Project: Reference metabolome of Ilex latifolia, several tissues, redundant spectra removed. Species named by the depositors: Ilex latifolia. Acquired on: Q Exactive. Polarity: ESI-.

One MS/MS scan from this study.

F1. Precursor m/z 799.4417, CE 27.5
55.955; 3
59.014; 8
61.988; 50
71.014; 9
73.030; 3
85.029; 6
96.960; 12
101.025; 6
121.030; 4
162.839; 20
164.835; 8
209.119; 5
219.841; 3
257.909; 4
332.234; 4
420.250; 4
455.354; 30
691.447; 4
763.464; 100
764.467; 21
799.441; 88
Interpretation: Fragments with one fitting formula: 101.025 C4H5O3-, 85.029 C4H5O2-, 71.014 C3H3O2-, 59.014 C2H3O2-.
